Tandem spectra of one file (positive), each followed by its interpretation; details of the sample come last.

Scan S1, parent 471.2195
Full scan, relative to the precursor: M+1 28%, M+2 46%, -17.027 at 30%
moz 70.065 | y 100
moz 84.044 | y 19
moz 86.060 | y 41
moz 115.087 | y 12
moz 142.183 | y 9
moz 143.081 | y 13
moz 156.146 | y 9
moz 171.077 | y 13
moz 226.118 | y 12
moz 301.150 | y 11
By mass alone: 171.077 C7H11N2O3+, 143.081 C6H11N2O2+, 115.087 C5H11N2O+, 86.060 C4H8NO+, 84.044 C4H6NO+, 70.065 C4H8N+. Ranked ion formulas (unconfirmed): C19H31N6O8+ 0.19. Retention time: 10.1 min. CE 50.

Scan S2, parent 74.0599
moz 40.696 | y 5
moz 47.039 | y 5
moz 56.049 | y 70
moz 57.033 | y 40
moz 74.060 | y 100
Ion formula C3H8NO+; adduct and structure open. May be an in-source fragment. Retention time: 10.1 min. CE 50.
Peak formulas, by exact mass: 74.060: precursor | 57.033: C3H5O+ (loss of NH3) | 56.049: C3H6N+ (loss of H2O)

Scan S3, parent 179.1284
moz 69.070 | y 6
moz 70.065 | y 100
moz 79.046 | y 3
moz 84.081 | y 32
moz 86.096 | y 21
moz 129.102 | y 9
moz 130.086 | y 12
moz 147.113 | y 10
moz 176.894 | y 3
By mass alone: 147.113 C6H15N2O2+, 86.096 C5H12N+, 84.081 C5H10N+, 70.065 C4H8N+. Ranked ion formulas (unconfirmed): C9H15N4+ 0.38. Retention time: 10.1 min. CE 50.

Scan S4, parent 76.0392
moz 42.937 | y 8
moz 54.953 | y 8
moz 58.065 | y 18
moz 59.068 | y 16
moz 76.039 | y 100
Ion formula probably C2H6NO2+. Retention time: 10.0 min. CE 50.

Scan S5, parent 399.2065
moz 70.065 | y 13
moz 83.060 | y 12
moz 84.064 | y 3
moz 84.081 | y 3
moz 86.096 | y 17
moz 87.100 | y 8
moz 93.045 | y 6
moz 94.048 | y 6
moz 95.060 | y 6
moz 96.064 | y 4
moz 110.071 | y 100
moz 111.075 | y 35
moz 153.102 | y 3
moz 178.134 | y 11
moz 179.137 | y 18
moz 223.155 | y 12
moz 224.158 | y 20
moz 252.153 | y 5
Likely formula C17H27N5O6 ([M+H]+, ion C17H28N5O6+). Likely class: Polypeptides. What was isolated is the M+1 isotope of that ion. Retention time: 10.2 min. CE 50.

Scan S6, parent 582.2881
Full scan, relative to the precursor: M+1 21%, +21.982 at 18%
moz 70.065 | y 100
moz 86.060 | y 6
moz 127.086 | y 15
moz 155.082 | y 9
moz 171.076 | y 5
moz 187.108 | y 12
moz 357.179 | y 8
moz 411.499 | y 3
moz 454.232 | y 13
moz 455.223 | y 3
Ion formula probably C25H40N7O9+. Retention time: 10.0 min. CE 50.
Peak formulas, by exact mass: 454.232: C23H30N6O4+• | 187.108: C8H15N2O3+ | 171.076: C7H11N2O3+ | 155.082: C7H11N2O2+ | 127.086: C6H11N2O+ | 86.060: C4H8NO+ | 70.065: C4H8N+

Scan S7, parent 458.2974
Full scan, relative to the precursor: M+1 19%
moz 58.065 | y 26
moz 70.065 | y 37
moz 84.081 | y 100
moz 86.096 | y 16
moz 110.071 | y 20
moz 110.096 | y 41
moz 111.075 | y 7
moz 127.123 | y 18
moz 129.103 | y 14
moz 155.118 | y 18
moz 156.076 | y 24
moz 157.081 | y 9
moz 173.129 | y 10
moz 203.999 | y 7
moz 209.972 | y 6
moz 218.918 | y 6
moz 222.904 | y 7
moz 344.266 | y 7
By mass alone: 156.076 C6H10N3O2+, 155.118 C8H15N2O+, 129.103 C6H13N2O+, 127.123 C7H15N2+, 110.096 C7H12N+, 110.071 C5H8N3+, 86.096 C5H12N+, 84.081 C5H10N+, 70.065 C4H8N+, 58.065 C3H8N+. Ranked ion formulas (unconfirmed): C21H40N5O6+ 0.28. Retention time: 10.1 min. CE 50.

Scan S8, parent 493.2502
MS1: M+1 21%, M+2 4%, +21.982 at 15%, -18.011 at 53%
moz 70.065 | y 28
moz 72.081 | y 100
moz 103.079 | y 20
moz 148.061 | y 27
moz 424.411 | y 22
Likely formula C10H18N2O5 ([2M+H]+, ion C20H37N4O10+). This ion alone may not settle the call. Retention time: 10.1 min. CE 50.
Peak formulas, by exact mass: 148.061: C5H10NO4+ | 72.081: C4H10N+ | 70.065: C4H8N+

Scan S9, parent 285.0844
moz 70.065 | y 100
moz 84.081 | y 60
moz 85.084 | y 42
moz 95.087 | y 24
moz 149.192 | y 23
Tentatively Val-Glu, CC(C)C(N)C(=O)NC(CCC(=O)O)C(=O)O or a related isomer (C10H18N2O5, [M+K]+). Likely class: Carboxylic acids and derivatives. This ion alone may not settle the call. Retention time: 10.1 min. CE 50.
Peak formulas, by exact mass: 84.081: C5H10N+ | 70.065: C4H8N+

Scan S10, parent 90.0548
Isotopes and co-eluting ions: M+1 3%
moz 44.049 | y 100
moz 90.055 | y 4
Likely formula C3H7NO2 ([M+H]+, ion C3H8NO2+). This scan alone may not settle the call. Retention time: 10.1 min. CE 50.
Peak formulas, by exact mass: 90.055: precursor | 44.049: C2H6N+ (loss of CH2O2)
Possible structures for C3H7NO2 [M+H]+ (probability): Alanine, CC(N)C(=O)O 0.31 | none of these 0.69

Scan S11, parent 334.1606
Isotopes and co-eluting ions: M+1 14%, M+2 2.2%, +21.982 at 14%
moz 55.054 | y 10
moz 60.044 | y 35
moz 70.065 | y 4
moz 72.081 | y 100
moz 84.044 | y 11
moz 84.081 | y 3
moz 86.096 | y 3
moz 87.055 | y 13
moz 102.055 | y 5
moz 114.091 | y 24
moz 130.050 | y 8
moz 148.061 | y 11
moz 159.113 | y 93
Tentatively Ser-Val-Glu, CC(C)C(NC(=O)C(N)CO)C(=O)NC(CCC(=O)O)C(=O)O or a related isomer (C13H23N3O7, [M+H]+). Likely class: Polypeptides. Retention time: 10.1 min. CE 50.
Peak formulas, by exact mass: 159.113: C7H15N2O2+ | 148.061: C5H10NO4+ | 130.050: C5H8NO3+ | 114.091: C6H12NO+ | 102.055: C4H8NO2+ | 87.055: C3H7N2O+ | 84.044: C4H6NO+ | 72.081: C4H10N+ | 60.044: C2H6NO+ | 55.054: C4H7+
Possible structures for C13H23N3O7 [M+H]+ (probability): Ser-Val-Glu, CC(C)C(NC(=O)C(N)CO)C(=O)NC(CCC(=O)O)C(=O)O 0.58 | none of these 0.42

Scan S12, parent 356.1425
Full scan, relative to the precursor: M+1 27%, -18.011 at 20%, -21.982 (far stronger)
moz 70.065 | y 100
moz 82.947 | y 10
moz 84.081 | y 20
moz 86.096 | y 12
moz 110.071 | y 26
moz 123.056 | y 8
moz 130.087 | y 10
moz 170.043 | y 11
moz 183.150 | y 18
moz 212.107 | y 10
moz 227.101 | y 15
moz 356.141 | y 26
Ion formula probably C13H23N3NaO7+. Retention time: 10.1 min. CE 50.
Peak formulas, by exact mass: 356.141: precursor | 227.101: C8H16N2NaO4+ | 183.150: C10H19N2O+ | 170.043: C5H9NNaO4+ | 130.087: C6H12NO2+ | 123.056: C6H7N2O+ | 110.071: C5H8N3+ | 86.096: C5H12N+ | 84.081: C5H10N+ | 70.065: C4H8N+

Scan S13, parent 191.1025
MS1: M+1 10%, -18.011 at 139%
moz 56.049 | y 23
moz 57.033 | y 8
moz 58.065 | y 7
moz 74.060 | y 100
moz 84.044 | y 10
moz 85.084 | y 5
Tentatively H-thr-ala-oh, CC(NC(=O)C(N)C(C)O)C(=O)O or a related isomer (C7H14N2O4, [M+H]+). Likely class: Carboxylic acids and derivatives. Retention time: 10.2 min. CE 50.
Peak formulas, by exact mass: 84.044: C4H6NO+ | 74.060: C3H8NO+ | 58.065: C3H8N+ | 57.033: C3H5O+ | 56.049: C3H6N+
Possible structures for C7H14N2O4 [M+H]+ (probability): H-thr-ala-oh, CC(NC(=O)C(N)C(C)O)C(=O)O 0.65 | none of these 0.35

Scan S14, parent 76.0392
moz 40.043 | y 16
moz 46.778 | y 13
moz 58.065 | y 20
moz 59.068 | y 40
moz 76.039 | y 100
Ion formula probably C2H6NO2+. Retention time: 10.1 min. CE 50.

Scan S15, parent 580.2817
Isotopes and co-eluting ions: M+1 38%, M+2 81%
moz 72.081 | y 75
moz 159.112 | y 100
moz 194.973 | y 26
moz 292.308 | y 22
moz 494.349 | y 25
By mass alone: 159.112 C7H15N2O2+, 72.081 C4H10N+. Retention time: 10.1 min. CE 50.

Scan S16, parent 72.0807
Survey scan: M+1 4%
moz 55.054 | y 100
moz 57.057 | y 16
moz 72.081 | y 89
Ion formula C4H10N+; adduct and structure open. May be an in-source fragment. Retention time: 10.1 min. CE 50.
Peak formulas, by exact mass: 72.081: precursor | 55.054: C4H7+ (loss of NH3)

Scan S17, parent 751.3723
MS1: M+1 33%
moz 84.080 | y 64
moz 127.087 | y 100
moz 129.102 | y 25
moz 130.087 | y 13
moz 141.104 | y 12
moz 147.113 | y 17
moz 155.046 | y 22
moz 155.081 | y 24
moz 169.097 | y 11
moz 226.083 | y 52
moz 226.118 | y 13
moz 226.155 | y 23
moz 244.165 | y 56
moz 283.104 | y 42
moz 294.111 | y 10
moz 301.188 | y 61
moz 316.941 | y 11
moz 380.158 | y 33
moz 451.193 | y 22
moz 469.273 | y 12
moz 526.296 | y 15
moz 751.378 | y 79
By mass alone: 169.097 C8H13N2O2+, 155.081 C7H11N2O2+, 147.113 C6H15N2O2+, 129.102 C6H13N2O+, 127.087 C6H11N2O+, 84.080 C5H10N+. Retention time: 10.1 min. CE 50.

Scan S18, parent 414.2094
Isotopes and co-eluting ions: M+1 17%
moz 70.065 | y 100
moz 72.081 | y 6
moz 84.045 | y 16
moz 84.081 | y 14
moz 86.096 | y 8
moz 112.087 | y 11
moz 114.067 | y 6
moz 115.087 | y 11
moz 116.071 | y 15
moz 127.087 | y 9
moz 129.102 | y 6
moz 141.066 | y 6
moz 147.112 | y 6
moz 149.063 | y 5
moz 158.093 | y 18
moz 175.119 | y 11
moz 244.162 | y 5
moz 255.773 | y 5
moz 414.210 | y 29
Ion formula probably C16H28N7O6+. Retention time: 10.1 min. CE 50.
Peak formulas, by exact mass: 414.210: precursor | 175.119: C6H15N4O2+ | 158.093: C6H12N3O2+ | 147.112: C6H15N2O2+ | 141.066: C6H9N2O2+ | 129.102: C6H13N2O+ | 127.087: C6H11N2O+ | 116.071: C5H10NO2+ | 115.087: C5H11N2O+ | 114.067: C4H8N3O+ | 112.087: C5H10N3+ | 86.096: C5H12N+ | 84.081: C5H10N+ | 84.045: C4H6NO+ | 72.081: C4H10N+ | 70.065: C4H8N+
Possible structures for C16H27N7O6 [M+H]+ (probability): NC(=O)CCC(NC(=O)C1CCC(=O)N1)C(=O)NC(CCCN=C(N)N)C(=O)O 0.41 | none of these 0.59

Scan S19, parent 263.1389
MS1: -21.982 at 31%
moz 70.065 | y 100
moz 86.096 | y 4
Ion formula probably C14H19N2O3+. May be an in-source fragment. Retention time: 10.0 min. CE 50.
Peak formulas, by exact mass: 86.096: C5H12N+ | 70.065: C4H8N+

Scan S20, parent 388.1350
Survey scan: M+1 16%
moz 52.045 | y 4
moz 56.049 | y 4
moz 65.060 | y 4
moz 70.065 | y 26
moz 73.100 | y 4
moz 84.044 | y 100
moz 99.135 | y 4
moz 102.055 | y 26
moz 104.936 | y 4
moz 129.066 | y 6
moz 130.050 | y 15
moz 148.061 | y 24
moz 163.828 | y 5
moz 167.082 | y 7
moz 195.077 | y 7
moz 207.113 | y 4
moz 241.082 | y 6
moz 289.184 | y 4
Ion formula probably C15H22N3O9+. Retention time: 10.2 min. CE 50.
Peak formulas, by exact mass: 241.082: C10H13N2O5+ | 207.113: C11H15N2O2+ | 195.077: C9H11N2O3+ | 167.082: C8H11N2O2+ | 148.061: C5H10NO4+ | 130.050: C5H8NO3+ | 129.066: C5H9N2O2+ | 102.055: C4H8NO2+ | 84.044: C4H6NO+ | 70.065: C4H8N+ | 56.049: C3H6N+
Possible structures (probability): H-Glu-Glu-Glu-OH, NC(CCC(=O)O)C(=O)NC(CCC(=O)O)C(=O)NC(CCC(=O)O)C(=O)O as [M+H-H2O]+ 0.30 | O=C(O)CCC(NC(=O)C(CCC(=O)O)NC(=O)C1CCC(=O)N1)C(=O)O as [M+H]+ (in silico) 0.06 | none of these 0.64

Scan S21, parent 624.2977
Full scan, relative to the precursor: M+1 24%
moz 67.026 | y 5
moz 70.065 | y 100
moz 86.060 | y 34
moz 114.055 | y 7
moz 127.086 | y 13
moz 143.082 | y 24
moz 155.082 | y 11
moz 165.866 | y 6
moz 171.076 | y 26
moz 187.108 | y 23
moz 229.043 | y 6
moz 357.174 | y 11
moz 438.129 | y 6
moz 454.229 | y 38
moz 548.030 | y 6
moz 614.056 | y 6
Likely formula C27H41N7O10 ([M+H]+, ion C27H42N7O10+). Retention time: 10.1 min. CE 50.
Peak formulas, by exact mass: 454.229: C20H32N5O7+ | 357.174: C14H29O10+ | 187.108: C8H15N2O3+ | 171.076: C7H11N2O3+ | 155.082: C7H11N2O2+ | 143.082: C6H11N2O2+ | 127.086: C6H11N2O+ | 114.055: C5H8NO2+ | 86.060: C4H8NO+ | 70.065: C4H8N+

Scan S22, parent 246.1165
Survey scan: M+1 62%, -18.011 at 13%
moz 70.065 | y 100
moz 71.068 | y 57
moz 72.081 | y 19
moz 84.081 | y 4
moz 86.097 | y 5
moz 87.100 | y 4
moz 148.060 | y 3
Likely formula C10H16N2O5 ([M+H]+, ion C10H17N2O5+). Likely class: Carboxylic acids and derivatives. What was isolated is the M+1 isotope of that ion. Retention time: 10.1 min. CE 50.

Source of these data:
Sample origin: Escherichia coli
Mass spectrometer: Thermo Orbitrap Exploris 240
This injection: time: 4 h; dose: 4x MIC; strain: clinical isolate; material: culture supernatant
Study: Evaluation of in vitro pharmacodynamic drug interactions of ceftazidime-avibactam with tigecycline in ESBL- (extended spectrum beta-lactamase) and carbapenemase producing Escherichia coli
